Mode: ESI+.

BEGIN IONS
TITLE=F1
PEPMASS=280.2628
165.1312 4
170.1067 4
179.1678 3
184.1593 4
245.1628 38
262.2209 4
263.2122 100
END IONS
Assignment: Composition C18H34NO+; not identified further. A better scan would help confirm this. Much of the strong signal is not assigned to this ion. Retention 31.0 min.

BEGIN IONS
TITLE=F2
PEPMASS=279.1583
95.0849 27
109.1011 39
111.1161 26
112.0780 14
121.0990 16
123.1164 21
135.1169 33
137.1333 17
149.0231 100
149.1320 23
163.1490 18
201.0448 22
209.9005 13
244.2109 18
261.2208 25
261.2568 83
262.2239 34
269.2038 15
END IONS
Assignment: Likely formula C16H22O4 ([M+H]+, ion C16H23O4+). Retention 31.3 min.

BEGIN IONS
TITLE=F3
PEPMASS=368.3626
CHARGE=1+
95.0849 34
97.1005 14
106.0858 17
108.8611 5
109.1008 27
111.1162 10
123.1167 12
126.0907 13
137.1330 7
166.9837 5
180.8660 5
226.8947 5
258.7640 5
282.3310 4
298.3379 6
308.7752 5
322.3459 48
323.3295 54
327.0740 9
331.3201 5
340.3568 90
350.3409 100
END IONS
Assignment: Small ions: 126.0907 C7H12NO+, 123.1167 C9H15+, 111.1162 C8H15+, 109.1008 C8H13+, 106.0858 C4H12NO2+, 97.1005 C7H13+, 95.0849 C7H11+. Retention 31.4 min.

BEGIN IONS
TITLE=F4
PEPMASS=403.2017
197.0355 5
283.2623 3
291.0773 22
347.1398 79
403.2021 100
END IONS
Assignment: Ion formula probably C23H32O4P+. Retention 31.6 min.
Peak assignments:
403.2021 = C23H32O4P+ precursor
347.1398 = C19H24O4P+ (loss of C4H8)
291.0773 = C15H16O4P+
197.0355 = C9H10O3P+
Chance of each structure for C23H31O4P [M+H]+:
Cc1cc2c(c(C(C)(C)C)c1)OP(=O)(O)Oc1c(cc(C)cc1C(C)(C)C)C2 (0.27)
other (0.73)

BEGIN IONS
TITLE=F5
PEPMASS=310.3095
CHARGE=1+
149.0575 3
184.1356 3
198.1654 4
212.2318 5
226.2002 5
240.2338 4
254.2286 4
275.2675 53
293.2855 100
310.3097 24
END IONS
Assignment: Ion formula probably C20H40NO+. Retention 31.6 min.

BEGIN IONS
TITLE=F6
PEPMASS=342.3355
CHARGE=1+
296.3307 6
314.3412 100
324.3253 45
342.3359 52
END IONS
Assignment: Likely formula C21H43NO2 ([M+H]+, ion C21H44NO2+). Retention 31.8 min.
Peak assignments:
342.3359 = C21H44NO2+ precursor
324.3253 = C21H42NO+ (loss of H2O)
314.3412 = C20H44NO+ (loss of CO)
296.3307 = C20H42N+ (loss of CH2O2)

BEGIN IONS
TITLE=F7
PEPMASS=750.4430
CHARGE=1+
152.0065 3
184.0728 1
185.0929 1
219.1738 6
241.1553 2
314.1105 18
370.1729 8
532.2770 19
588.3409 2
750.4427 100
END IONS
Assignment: Likely formula C44H61N3O6 ([M+Na]+, ion C44H61N3NaO6+). Retention 31.9 min.
Peak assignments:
750.4427 = C44H61N3NaO6+ precursor
532.2770 = C29H39N3NaO5+
370.1729 = C18H25N3NaO4+
314.1105 = C14H17N3NaO4+
241.1553 = C15H22NaO+
219.1738 = C15H23O+
185.0929 = C11H14NaO+
184.0728 = C10H11NNaO+
152.0065 = C3H3N3NaO3+
Chance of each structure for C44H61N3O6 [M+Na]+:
CC(C)(C)c1cc(Cn2c(=O)n(Cc3cc(C(C)(C)C)c(O)c(C(C)(C)C)c3)c(=O)n(Cc3cc(C(C)(C)C)c(O)c(C(C)(C)C)c3)c2=O)ccc1O (0.24)
CCCCc1cc(O)ccc1Cn1c(=O)n(Cc2cc(CCCC)c(O)c(CCCC)c2)c(=O)n(Cc2cc(CCCC)c(O)c(CCCC)c2)c1=O (0.03)
other (0.73)

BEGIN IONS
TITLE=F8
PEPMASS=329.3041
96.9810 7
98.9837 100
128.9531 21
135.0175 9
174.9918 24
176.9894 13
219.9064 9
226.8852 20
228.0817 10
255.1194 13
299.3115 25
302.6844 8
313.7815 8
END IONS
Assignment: Ion formula probably C20H41O3+. A better scan would help confirm this. Retention 32.1 min.

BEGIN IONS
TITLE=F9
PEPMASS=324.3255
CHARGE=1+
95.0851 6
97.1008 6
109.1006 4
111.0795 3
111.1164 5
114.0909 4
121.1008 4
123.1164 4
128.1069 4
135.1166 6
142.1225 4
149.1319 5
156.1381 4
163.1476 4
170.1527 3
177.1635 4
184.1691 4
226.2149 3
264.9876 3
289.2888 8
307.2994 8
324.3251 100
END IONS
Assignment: Likely formula C21H41NO ([M+H]+, ion C21H42NO+). Retention 32.3 min.
Peak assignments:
324.3251 = C21H42NO+ precursor
307.2994 = C21H39O+ (loss of NH3)
289.2888 = C21H37+ (loss of H2O + NH3)
184.1691 = C11H22NO+
177.1635 = C13H21+
170.1527 = C10H20NO+
163.1476 = C12H19+
156.1381 = C9H18NO+
149.1319 = C11H17+
142.1225 = C8H16NO+
135.1166 = C10H15+
128.1069 = C7H14NO+
123.1164 = C9H15+
121.1008 = C9H13+
114.0909 = C6H12NO+
111.1164 = C8H15+
111.0795 = C7H11O+
109.1006 = C8H13+
97.1008 = C7H13+
95.0851 = C7H11+

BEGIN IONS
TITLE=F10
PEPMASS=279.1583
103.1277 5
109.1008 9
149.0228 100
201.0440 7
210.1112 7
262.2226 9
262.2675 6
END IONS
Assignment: Likely formula C16H22O4 ([M+H]+, ion C16H23O4+). Retention 32.4 min.
Peak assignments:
149.0228 = C8H5O3+
109.1008 = C8H13+
Chance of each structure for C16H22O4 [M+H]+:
Dibutyl phthalate, CCCCOC(=O)c1ccccc1C(=O)OCCCC (0.30)
Diisobutyl phthalate, CC(C)COC(=O)c1ccccc1C(=O)OCC(C)C (0.08)
MEHP, CCCCC(CC)COC(=O)c1ccccc1C(=O)O (0.05)
Octyl hydrogen phthalate, CCCCCCCCOC(=O)c1ccccc1C(=O)O (0.05)
other (0.52)

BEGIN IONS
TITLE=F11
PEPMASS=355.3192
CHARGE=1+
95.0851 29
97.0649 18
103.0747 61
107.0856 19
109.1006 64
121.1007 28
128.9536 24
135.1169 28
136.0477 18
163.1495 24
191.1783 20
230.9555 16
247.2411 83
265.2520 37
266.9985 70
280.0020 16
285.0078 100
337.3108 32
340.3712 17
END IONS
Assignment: Composition C22H43O3+; not identified further. Retention 33.0 min.

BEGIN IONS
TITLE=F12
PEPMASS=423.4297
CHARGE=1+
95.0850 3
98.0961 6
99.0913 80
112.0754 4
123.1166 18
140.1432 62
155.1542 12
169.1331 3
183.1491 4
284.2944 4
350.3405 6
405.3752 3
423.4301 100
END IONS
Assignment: Tentatively N-(2,2,6,6-tetramethylpiperidin-4-yl)octadecanamide, CCCCCCCCCCCCCCCCCC(=O)NC1CC(C)(C)NC(C)(C)C1 or a related isomer (C27H54N2O, [M+H]+). Retention 33.1 min.
Peak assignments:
423.4301 = C27H55N2O+ precursor
350.3405 = C23H44NO+ (loss of C4H11N)
284.2944 = C18H38NO+
183.1491 = C10H19N2O+
169.1331 = C9H17N2O+
155.1542 = C9H19N2+
140.1432 = C9H18N+
123.1166 = C9H15+
112.0754 = C6H10NO+
99.0913 = C5H11N2+
98.0961 = C6H12N+
Chance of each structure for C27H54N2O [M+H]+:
N-(2,2,6,6-tetramethylpiperidin-4-yl)octadecanamide, CCCCCCCCCCCCCCCCCC(=O)NC1CC(C)(C)NC(C)(C)C1 (0.65)
other (0.35)

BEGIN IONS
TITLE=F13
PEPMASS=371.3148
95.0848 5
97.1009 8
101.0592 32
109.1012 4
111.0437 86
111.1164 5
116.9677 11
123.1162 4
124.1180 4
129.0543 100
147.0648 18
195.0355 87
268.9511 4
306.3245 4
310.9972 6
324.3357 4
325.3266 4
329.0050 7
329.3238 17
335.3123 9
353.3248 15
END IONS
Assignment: [M+H]+ of C22H42O4, probably Di(2-ethylhexyl) adipate, CCCCC(CC)COC(=O)CCCCC(=O)OCC(CC)CCCC. Retention 33.1 min.
Peak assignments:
147.0648 = C6H11O4+
129.0543 = C6H9O3+
123.1162 = C9H15+
111.1164 = C8H15+
111.0437 = C6H7O2+
101.0592 = C5H9O2+
97.1009 = C7H13+
95.0848 = C7H11+
Chance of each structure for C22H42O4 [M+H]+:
Di(2-ethylhexyl) adipate, CCCCC(CC)COC(=O)CCCCC(=O)OCC(CC)CCCC (0.77)
Dioctyl adipate, CCCCCCCCOC(=O)CCCCC(=O)OCCCCCCCC (0.05)
other (0.18)

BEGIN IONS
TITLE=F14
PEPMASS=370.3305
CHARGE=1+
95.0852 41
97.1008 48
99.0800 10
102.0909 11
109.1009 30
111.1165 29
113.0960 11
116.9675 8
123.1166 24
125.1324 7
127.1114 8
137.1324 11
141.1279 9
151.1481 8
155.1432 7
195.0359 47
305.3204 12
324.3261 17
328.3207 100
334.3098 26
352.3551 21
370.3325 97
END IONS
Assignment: Likely formula C22H43NO3 ([M+H]+, ion C22H44NO3+). Retention 33.2 min.
Peak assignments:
370.3325 = C22H44NO3+ precursor
334.3098 = C22H40NO+ (loss of 2 H2O)
328.3207 = C20H42NO2+ (loss of C2H2O)
324.3261 = C21H42NO+ (loss of CH2O2)
155.1432 = C10H19O+
151.1481 = C11H19+
141.1279 = C9H17O+
137.1324 = C10H17+
127.1114 = C8H15O+
125.1324 = C9H17+
123.1166 = C9H15+
113.0960 = C7H13O+
111.1165 = C8H15+
109.1009 = C8H13+
102.0909 = C5H12NO+
99.0800 = C6H11O+
97.1008 = C7H13+
95.0852 = C7H11+
Chance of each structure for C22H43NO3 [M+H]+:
2-acetamidoicosanoic acid, CCCCCCCCCCCCCCCCCCC(NC(C)=O)C(=O)O (0.19)
other (0.81)

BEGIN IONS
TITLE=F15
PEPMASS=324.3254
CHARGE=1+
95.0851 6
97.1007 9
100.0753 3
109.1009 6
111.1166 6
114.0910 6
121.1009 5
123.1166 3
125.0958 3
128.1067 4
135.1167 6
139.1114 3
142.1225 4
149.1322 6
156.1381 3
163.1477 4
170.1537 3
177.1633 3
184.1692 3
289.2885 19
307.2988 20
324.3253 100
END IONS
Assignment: Likely formula C21H41NO ([M+H]+, ion C21H42NO+). Retention 33.5 min.
Peak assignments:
324.3253 = C21H42NO+ precursor
307.2988 = C21H39O+ (loss of NH3)
289.2885 = C21H37+ (loss of H2O + NH3)
184.1692 = C11H22NO+
177.1633 = C13H21+
170.1537 = C10H20NO+
163.1477 = C12H19+
156.1381 = C9H18NO+
149.1322 = C11H17+
142.1225 = C8H16NO+
139.1114 = C9H15O+
135.1167 = C10H15+
128.1067 = C7H14NO+
125.0958 = C8H13O+
123.1166 = C9H15+
121.1009 = C9H13+
114.0910 = C6H12NO+
111.1166 = C8H15+
109.1009 = C8H13+
100.0753 = C5H10NO+
97.1007 = C7H13+
95.0851 = C7H11+

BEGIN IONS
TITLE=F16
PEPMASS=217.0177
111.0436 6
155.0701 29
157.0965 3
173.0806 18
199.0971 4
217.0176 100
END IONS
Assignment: Small ions: 111.0436 C6H7O2+. Retention 33.9 min.

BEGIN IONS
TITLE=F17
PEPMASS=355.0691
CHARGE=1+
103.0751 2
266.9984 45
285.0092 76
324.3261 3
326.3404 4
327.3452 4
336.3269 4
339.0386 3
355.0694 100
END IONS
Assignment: Reads as siloxane background ion. Retention 34.1 min.

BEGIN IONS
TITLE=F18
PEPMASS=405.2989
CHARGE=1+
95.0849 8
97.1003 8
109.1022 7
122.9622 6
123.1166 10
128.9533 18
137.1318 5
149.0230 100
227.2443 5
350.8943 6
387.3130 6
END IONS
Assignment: Ion formula probably C25H41O4+. Retention 34.1 min.
Peak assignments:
149.0230 = C8H5O3+
137.1318 = C10H17+
123.1166 = C9H15+
97.1003 = C7H13+
95.0849 = C7H11+

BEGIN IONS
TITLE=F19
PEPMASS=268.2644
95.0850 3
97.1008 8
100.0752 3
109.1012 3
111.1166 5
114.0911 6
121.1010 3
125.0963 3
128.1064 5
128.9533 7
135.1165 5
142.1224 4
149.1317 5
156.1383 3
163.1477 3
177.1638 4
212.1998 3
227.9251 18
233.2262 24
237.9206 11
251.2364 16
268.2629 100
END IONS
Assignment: Small ions: 156.1383 C9H18NO+, 142.1224 C8H16NO+, 125.0963 C8H13O+, 114.0911 C6H12NO+, 111.1166 C8H15+, 109.1012 C8H13+, 100.0752 C5H10NO+, 97.1008 C7H13+, 95.0850 C7H11+. Retention 34.3 min.

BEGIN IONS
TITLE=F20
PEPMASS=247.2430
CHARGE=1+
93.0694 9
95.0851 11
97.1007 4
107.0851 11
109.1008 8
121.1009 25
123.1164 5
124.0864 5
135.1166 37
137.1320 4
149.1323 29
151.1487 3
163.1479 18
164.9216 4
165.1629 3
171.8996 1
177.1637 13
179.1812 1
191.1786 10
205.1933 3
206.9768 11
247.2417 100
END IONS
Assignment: Small ions: 165.1629 C12H21+, 163.1479 C12H19+, 149.1323 C11H17+, 137.1320 C10H17+, 135.1166 C10H15+, 123.1164 C9H15+, 121.1009 C9H13+, 109.1008 C8H13+, 107.0851 C8H11+, 97.1007 C7H13+, 95.0851 C7H11+, 93.0694 C7H9+. Retention 34.3 min.

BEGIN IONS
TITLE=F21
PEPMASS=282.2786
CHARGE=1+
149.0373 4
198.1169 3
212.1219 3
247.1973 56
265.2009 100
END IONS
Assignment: Composition C18H36NO+; not identified further. A better scan would help confirm this. Much of the strong signal is not assigned to this ion. Retention 34.4 min.

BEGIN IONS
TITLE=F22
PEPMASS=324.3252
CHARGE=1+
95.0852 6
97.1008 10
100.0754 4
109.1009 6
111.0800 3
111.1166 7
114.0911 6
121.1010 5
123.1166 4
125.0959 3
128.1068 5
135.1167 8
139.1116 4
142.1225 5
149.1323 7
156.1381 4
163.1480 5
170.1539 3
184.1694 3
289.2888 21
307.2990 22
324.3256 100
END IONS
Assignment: Likely formula C21H41NO ([M+H]+, ion C21H42NO+). Class: Fatty Acyls. Retention 34.5 min.
Peak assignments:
324.3256 = C21H42NO+ precursor
307.2990 = C21H39O+ (loss of NH3)
289.2888 = C21H37+ (loss of H2O + NH3)
184.1694 = C11H22NO+
170.1539 = C10H20NO+
163.1480 = C12H19+
156.1381 = C9H18NO+
149.1323 = C11H17+
142.1225 = C8H16NO+
139.1116 = C9H15O+
135.1167 = C10H15+
128.1068 = C7H14NO+
125.0959 = C8H13O+
123.1166 = C9H15+
121.1010 = C9H13+
114.0911 = C6H12NO+
111.1166 = C8H15+
111.0800 = C7H11O+
109.1009 = C8H13+
100.0754 = C5H10NO+
97.1008 = C7H13+
95.0852 = C7H11+

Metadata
Source: Homo sapiens
Acquired on: LTQ Orbitrap Velos
Study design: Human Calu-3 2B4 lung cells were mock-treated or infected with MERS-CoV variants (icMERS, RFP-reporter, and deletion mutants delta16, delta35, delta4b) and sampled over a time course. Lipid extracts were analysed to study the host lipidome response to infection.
Time: 12 hours
Method: lipidomics, positive mode
Treatment: MERS-CoV delta16 mutant infection
Material: Calu-3 2B4 cells
Dataset: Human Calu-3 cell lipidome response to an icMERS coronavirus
